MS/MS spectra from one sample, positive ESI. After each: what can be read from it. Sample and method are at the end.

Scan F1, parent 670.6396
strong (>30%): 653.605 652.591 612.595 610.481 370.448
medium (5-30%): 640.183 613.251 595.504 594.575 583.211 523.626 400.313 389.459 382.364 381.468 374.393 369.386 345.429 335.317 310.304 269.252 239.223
Best ion formula, uncertain: C45H82NO2+. The selected precursor is its M+2 isotope peak. It comes off at 4393 s.

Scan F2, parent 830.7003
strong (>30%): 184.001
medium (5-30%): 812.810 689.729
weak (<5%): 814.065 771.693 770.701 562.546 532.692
Best ion formula, uncertain: C48H97NO7P+. This scan alone may not settle the call. It comes off at 4561 s.
Fragment ions: 184.001 C3H7NO6P+

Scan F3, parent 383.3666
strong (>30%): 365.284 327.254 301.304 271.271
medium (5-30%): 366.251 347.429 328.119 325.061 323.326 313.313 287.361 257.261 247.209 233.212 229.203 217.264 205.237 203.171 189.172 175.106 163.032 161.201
Composition C28H47+; not identified further. This scan alone may not settle the call. Much of the strong signal is not assigned to this ion. It comes off at 4641 s.

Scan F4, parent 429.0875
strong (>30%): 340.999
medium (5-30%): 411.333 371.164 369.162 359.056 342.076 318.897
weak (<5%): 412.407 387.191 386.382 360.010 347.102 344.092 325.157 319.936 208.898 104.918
Likely siloxane background ion. This scan alone may not settle the call. It comes off at 5075 s.

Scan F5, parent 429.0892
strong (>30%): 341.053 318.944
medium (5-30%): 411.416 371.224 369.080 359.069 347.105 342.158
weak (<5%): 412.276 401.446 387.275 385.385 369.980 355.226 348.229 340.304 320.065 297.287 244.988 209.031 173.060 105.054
Likely siloxane background ion. This scan alone may not settle the call. It comes off at 5174 s.

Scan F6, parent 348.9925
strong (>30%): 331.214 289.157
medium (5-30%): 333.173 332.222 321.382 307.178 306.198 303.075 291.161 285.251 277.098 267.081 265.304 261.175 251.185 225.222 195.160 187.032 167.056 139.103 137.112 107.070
Small ions: 107.070 C4H11O3+. It comes off at 5286 s.

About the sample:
Organism: Homo sapiens
Mass spectrometer: LTQ Orbitrap Velos
Preparation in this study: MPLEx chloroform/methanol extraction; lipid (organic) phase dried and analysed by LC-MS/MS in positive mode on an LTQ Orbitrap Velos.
Treatment: icMERS-CoV infection
Material: Calu-3 2B4 cells
Method: lipidomics, positive mode
Time: 24 hours
Dataset: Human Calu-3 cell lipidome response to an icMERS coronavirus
